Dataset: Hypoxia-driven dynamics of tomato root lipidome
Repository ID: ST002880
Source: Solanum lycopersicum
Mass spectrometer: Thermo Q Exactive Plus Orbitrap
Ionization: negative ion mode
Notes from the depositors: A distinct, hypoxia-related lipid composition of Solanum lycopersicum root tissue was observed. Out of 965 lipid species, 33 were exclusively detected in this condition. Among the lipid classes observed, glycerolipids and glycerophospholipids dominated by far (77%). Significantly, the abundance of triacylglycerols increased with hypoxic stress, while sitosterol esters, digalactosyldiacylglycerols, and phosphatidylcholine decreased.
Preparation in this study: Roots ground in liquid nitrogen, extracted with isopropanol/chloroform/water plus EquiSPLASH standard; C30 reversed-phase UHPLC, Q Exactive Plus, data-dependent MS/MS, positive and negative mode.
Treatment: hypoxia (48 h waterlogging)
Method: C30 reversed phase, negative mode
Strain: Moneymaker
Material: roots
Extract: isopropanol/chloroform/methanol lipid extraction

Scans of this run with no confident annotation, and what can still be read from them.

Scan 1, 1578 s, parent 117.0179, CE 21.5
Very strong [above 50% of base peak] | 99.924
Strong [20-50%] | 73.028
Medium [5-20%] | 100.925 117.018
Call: Reads as inorganic or metal-containing ion. (p = 0.80) The spectrum may be mixed.

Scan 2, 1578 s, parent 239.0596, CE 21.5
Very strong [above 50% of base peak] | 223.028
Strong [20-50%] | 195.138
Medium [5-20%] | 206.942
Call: Tentative formulas, best first: C8H15O6S- (score 0.29, explains 36%); C11H12ClN2O2- (score 0.09, explains 36%).

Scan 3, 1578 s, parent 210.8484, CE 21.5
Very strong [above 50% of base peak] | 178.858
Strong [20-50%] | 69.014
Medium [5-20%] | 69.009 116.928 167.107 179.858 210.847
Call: Reads as inorganic or metal-containing ion. (p = 0.80)

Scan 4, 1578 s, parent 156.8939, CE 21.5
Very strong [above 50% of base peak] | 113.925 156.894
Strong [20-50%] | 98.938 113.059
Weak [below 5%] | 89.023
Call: Reads as inorganic or metal-containing ion. (p = 0.80) The spectrum may be mixed.

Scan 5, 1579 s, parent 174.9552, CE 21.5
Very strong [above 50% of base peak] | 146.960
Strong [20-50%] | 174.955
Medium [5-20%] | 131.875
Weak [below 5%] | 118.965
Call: Reads as inorganic or metal-containing ion. (p = 0.80)

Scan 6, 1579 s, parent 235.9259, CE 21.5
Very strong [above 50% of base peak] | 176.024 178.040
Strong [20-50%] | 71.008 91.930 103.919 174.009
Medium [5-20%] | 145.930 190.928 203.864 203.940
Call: Reads as inorganic or metal-containing ion. (p = 0.80)

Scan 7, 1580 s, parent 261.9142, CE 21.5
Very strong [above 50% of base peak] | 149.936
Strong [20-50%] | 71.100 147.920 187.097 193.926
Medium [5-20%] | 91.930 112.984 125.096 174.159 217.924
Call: Reads as inorganic or metal-containing ion. (p = 0.80)

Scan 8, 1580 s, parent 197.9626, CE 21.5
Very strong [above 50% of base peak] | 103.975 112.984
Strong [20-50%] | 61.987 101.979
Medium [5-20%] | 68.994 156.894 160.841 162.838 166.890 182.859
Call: Reads as inorganic or metal-containing ion. (p = 0.80)

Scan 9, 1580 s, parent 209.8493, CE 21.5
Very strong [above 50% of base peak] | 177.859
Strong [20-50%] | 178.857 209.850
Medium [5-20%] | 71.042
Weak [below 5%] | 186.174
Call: Reads as inorganic or metal-containing ion. This scan alone may not settle the call. (p = 0.78)

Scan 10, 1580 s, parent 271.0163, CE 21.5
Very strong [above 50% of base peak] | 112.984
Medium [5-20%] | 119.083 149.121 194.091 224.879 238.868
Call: Reads as inorganic or metal-containing ion. (p = 0.80) The spectrum may be mixed.

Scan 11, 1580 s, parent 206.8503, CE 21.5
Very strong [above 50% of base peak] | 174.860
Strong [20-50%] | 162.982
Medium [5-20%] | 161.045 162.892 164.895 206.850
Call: Reads as inorganic or metal-containing ion. (p = 0.80) The spectrum may be mixed.

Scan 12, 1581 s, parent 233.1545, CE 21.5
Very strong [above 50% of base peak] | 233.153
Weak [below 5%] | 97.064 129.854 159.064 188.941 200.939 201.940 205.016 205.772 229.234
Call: Reads as inorganic or metal-containing ion. This scan alone may not settle the call. (p = 0.78)

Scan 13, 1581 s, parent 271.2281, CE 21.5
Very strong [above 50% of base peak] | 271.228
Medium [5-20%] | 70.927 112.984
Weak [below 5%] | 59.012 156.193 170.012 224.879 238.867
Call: Tentative composition C16H31O3-. This scan alone may not settle the call.

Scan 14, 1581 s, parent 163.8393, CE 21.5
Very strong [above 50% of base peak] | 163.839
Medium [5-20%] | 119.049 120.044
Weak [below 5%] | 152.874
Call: Reads as inorganic or metal-containing ion. This scan alone may not settle the call. (p = 0.78)

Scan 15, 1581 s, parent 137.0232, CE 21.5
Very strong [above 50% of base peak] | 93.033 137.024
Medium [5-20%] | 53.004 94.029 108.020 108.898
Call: Precursor loses CO2 to 93.033. The spectrum may be mixed.

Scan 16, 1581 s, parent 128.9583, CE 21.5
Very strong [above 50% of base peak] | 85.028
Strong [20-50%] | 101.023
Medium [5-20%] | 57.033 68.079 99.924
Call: Reads as inorganic or metal-containing ion. This scan alone may not settle the call. (p = 0.78) The spectrum may be mixed.

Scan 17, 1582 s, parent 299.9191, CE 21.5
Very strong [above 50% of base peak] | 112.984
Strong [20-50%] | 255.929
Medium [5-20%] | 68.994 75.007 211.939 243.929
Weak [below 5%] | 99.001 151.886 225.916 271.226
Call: Reads as inorganic or metal-containing ion. (p = 0.80)

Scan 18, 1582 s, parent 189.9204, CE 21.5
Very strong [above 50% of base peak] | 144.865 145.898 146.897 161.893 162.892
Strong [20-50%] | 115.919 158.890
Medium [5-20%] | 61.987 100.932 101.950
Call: Reads as inorganic or metal-containing ion. (p = 0.80)

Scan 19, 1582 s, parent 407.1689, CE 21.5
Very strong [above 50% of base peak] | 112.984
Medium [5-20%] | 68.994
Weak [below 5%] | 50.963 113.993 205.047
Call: Ion formula C19H26F3O6-; adduct and structure open. Another ion of the same compound would help confirm this.

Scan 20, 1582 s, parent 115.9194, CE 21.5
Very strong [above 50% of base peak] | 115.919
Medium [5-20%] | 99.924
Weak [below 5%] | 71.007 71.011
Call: Reads as inorganic or metal-containing ion. This scan alone may not settle the call. (p = 0.78)

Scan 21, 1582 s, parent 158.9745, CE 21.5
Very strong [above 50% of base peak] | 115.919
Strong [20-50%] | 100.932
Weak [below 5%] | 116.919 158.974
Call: Reads as inorganic or metal-containing ion. (p = 0.80)

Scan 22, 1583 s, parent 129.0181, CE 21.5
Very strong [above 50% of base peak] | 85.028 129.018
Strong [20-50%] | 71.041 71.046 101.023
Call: Reads as inorganic or metal-containing ion. This scan alone may not settle the call. (p = 0.78) The spectrum may be mixed.

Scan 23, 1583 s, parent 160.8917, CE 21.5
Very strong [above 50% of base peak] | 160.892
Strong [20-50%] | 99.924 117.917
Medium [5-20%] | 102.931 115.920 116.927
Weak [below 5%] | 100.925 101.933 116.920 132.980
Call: Reads as inorganic or metal-containing ion. (p = 0.80) The spectrum may be mixed.

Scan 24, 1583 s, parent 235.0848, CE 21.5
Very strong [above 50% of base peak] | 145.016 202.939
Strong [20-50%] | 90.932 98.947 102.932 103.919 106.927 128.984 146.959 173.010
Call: Reads as inorganic or metal-containing ion. This scan alone may not settle the call. (p = 0.78)

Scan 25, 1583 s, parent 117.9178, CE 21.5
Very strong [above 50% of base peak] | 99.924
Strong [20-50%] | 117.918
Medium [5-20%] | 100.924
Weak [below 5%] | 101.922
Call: Reads as inorganic or metal-containing ion. This scan alone may not settle the call. (p = 0.78) The spectrum may be mixed.

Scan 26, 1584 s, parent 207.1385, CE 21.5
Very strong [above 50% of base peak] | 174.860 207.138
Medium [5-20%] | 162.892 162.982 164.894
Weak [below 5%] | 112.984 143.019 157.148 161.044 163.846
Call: Reads as inorganic or metal-containing ion. (p = 0.80) The spectrum may be mixed.

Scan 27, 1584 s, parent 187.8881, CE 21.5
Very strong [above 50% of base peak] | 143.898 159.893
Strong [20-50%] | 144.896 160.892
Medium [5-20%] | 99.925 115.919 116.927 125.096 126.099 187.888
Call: Reads as inorganic or metal-containing ion. (p = 0.80)

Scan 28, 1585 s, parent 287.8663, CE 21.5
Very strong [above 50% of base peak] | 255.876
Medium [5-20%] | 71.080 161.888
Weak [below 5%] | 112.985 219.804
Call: Reads as inorganic or metal-containing ion. (p = 0.80)

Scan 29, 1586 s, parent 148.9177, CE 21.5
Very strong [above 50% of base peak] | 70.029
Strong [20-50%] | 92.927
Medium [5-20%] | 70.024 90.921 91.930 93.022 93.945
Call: Reads as inorganic or metal-containing ion. This scan alone may not settle the call. (p = 0.78) The spectrum may be mixed.

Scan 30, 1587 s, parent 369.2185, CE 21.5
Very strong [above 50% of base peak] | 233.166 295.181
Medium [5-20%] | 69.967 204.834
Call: Tentative composition C22H29N2O3-. This scan alone may not settle the call. (p = 0.80).
Fragment ions: 233.166 C14H21N2O- (loss of C8H8O2); 295.181 C19H23N2O- (loss of C3H6O2)
